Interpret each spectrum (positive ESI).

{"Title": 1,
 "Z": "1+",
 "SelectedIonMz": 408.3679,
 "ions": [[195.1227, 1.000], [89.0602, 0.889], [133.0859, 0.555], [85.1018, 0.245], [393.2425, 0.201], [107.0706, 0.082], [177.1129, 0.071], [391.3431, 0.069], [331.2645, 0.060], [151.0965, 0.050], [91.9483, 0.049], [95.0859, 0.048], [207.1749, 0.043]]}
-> Main product ions: 391.3431 C22H47O5+, 195.1227 C8H19O5+, 107.0706 C4H11O3+, 85.1018 C6H13+. [M+NH4]+ of C22H46O5; a weak lead is 2-[2-[2-(2-tetradecoxyethoxy)ethoxy]ethoxy]ethanol, CCCCCCCCCCCCCCOCCOCCOCCOCCO or something close to it. (p = 0.67). Retention time: 11.3 min.
Structure candidates for C22H46O5 [M+NH4]+, most likely first: 2-[2-[2-(2-tetradecoxyethoxy)ethoxy]ethoxy]ethanol, CCCCCCCCCCCCCCOCCOCCOCCOCCO, p=0.67 | not listed, p=0.33

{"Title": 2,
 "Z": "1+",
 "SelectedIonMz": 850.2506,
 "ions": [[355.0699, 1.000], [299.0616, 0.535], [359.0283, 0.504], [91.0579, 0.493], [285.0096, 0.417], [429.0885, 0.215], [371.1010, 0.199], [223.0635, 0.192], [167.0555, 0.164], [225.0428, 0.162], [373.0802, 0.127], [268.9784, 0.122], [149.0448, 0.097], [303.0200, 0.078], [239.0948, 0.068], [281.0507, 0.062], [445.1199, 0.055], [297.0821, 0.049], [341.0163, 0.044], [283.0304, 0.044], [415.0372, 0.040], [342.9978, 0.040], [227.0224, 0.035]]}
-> Likely siloxane background ion. (p = 0.95). Retention time: 11.3 min.

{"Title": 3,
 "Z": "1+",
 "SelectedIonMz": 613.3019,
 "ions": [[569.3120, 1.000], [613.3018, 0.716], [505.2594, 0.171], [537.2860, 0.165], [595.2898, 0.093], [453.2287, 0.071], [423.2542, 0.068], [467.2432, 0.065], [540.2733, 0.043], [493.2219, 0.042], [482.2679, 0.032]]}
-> Likely formula C35H40N4O6 ([M+H]+, ion C35H41N4O6+). Likely class: Tetrapyrroles and derivatives. (p = 0.84). Retention time: 11.3 min.

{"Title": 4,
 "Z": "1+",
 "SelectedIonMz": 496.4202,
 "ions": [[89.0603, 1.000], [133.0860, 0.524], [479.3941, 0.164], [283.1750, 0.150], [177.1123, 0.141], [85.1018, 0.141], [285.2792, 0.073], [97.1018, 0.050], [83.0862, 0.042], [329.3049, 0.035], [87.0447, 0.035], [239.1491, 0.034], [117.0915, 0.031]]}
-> [M+NH4]+ of C26H54O7; a weak lead is 3,6,9,12,15,18-Hexaoxadotriacontan-1-ol, CCCCCCCCCCCCCCOCCOCCOCCOCCOCCOCCO or something close to it. Likely class: Organooxygen compounds. (p = 0.59). Retention time: 11.3 min.
Structure candidates for C26H54O7 [M+NH4]+, most likely first: 3,6,9,12,15,18-Hexaoxadotriacontan-1-ol, CCCCCCCCCCCCCCOCCOCCOCCOCCOCCOCCO, p=0.59 | not listed, p=0.41

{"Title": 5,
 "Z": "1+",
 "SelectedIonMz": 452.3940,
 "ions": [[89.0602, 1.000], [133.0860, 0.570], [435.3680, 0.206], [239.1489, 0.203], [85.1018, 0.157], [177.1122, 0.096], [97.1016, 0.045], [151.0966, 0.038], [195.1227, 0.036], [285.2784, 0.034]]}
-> Main product ions: 435.3680 C24H51O6+, 239.1489 C10H23O6+, 97.1016 C7H13+, 85.1018 C6H13+. Likely CCCCCCCCCCCCCCOCCOCCOCCOCCOCCO or a close isomer (C24H50O6, [M+NH4]+). Likely class: Organooxygen compounds. (p = 0.73). Retention time: 11.3 min.
Structure candidates for C24H50O6 [M+NH4]+, most likely first: CCCCCCCCCCCCCCOCCOCCOCCOCCOCCO, p=0.73 | not listed, p=0.27

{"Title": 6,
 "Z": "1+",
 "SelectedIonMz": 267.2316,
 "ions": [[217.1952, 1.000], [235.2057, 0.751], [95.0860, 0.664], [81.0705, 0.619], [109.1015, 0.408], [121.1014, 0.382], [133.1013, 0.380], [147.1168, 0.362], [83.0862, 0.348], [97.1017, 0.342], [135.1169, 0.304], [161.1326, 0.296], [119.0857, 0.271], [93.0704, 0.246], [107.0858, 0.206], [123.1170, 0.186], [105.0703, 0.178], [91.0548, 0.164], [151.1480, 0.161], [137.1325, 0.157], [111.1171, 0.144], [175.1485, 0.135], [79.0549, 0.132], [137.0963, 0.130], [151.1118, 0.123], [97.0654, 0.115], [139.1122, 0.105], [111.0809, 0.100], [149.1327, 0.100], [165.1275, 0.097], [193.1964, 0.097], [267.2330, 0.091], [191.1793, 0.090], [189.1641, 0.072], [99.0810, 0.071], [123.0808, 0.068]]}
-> Fragment formulas: 235.2057 C16H27O+, 217.1952 C16H25+, 95.0860 C7H11+. Ion formula C17H31O2+; adduct and structure open. (p = 1.00). Retention time: 11.3 min.

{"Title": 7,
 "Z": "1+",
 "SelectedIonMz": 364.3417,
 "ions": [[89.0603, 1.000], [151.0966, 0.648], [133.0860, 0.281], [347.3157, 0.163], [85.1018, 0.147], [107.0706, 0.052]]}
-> Assigned ions: 347.3157 C20H43O4+, 151.0966 C6H15O4+, 85.1018 C6H13+. [M+NH4]+ of C20H42O4; a weak lead is 2-[2-(2-tetradecoxyethoxy)ethoxy]ethanol, CCCCCCCCCCCCCCOCCOCCOCCO or something close to it. Likely class: Organooxygen compounds. (p = 0.61). Retention time: 11.3 min.
Structure candidates for C20H42O4 [M+NH4]+, most likely first: 2-[2-(2-tetradecoxyethoxy)ethoxy]ethanol, CCCCCCCCCCCCCCOCCOCCOCCO, p=0.61 | not listed, p=0.39

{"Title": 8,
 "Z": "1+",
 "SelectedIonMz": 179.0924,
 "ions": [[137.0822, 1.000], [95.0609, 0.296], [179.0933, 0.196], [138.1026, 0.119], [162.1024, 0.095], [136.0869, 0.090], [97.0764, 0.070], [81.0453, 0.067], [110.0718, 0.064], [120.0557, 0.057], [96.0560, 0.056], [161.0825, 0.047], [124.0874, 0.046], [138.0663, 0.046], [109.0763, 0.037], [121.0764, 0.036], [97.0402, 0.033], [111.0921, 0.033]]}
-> Likely formula C8H10N4O ([M+H]+, ion C8H11N4O+). (p = 0.82). Retention time: 11.4 min.

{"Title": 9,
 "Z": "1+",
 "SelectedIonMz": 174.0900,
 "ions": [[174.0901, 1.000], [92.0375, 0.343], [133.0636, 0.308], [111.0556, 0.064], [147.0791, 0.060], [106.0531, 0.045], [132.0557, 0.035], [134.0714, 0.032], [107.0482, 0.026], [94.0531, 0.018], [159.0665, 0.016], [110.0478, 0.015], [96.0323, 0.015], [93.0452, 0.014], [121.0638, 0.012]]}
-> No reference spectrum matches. No formula scored well. Precursor loses HCN to 147.0791. Fragments with one fitting formula: 134.0714 C7H8N3+, 132.0557 C7H6N3+. Retention time: 11.4 min.

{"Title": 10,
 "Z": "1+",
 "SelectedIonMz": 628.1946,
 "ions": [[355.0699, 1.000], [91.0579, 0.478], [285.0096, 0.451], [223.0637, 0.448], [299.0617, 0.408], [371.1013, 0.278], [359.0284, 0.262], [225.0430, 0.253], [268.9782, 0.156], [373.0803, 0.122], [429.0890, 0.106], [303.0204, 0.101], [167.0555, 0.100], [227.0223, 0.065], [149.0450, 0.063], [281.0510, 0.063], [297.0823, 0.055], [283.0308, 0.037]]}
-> Likely siloxane background ion. (p = 0.95). Retention time: 11.5 min.

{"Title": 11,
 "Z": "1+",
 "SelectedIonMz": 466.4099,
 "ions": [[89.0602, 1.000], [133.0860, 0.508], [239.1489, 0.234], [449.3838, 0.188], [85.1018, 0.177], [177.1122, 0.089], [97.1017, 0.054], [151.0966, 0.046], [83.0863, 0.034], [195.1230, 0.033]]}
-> [M+NH4]+ of C25H52O6; a weak lead is CCCCCCCCCCCCCCCOCCOCCOCCOCCOCCO or something close to it. (p = 0.54). Retention time: 11.5 min.
Structure candidates for C25H52O6 [M+NH4]+, most likely first: CCCCCCCCCCCCCCCOCCOCCOCCOCCOCCO, p=0.54 | not listed, p=0.46

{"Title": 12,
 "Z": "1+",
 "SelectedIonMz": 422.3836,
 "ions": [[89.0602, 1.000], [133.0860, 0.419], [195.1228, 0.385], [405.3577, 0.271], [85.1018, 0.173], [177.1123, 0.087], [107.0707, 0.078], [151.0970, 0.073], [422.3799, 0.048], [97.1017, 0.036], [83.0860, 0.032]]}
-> [M+NH4]+ of C23H48O5; a weak lead is 2-[2-[2-(2-pentadecoxyethoxy)ethoxy]ethoxy]ethanol, CCCCCCCCCCCCCCCOCCOCCOCCOCCO or something close to it. Likely class: Organooxygen compounds. (p = 0.52). Retention time: 11.6 min.
Structure candidates for C23H48O5 [M+NH4]+, most likely first: 2-[2-[2-(2-pentadecoxyethoxy)ethoxy]ethoxy]ethanol, CCCCCCCCCCCCCCCOCCOCCOCCOCCO, p=0.52 | not listed, p=0.48

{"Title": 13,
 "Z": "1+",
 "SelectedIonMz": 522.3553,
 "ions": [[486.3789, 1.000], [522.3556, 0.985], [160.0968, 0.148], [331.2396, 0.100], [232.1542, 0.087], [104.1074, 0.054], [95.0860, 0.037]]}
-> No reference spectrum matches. No formula scored well. Precursor loses HCl to 486.3789. Fragments with one fitting formula: 160.0968 C7H14NO3+, 104.1074 C5H14NO+. Retention time: 11.6 min.

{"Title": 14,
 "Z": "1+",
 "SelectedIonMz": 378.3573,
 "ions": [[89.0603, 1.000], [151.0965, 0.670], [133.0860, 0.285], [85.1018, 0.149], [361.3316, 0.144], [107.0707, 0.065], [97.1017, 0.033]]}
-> [M+NH4]+ of C21H44O4; a weak lead is 2-[2-(2-pentadecoxyethoxy)ethoxy]ethanol, CCCCCCCCCCCCCCCOCCOCCOCCO or something close to it. Likely class: Organooxygen compounds. (p = 0.66). Retention time: 11.6 min.
Structure candidates for C21H44O4 [M+NH4]+, most likely first: 2-[2-(2-pentadecoxyethoxy)ethoxy]ethanol, CCCCCCCCCCCCCCCOCCOCCOCCO, p=0.66 | not listed, p=0.34

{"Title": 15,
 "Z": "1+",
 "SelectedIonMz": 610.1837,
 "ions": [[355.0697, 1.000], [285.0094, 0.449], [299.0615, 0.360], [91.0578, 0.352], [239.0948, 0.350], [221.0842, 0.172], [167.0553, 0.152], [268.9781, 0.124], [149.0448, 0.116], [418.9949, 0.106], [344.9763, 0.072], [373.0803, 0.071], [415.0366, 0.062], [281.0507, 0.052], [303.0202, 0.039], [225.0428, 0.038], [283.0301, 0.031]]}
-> Likely siloxane background ion. (p = 0.95). Retention time: 11.6 min.

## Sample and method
Source given for the study: environmental samples
MS platform: Q Exactive
Preparation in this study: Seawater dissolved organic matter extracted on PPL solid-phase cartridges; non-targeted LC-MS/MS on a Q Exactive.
Sample: material: seawater dissolved organic matter, PPL extract; extract: PPL solid-phase extraction; setting: California Current Ecosystem, summer 2019
Project: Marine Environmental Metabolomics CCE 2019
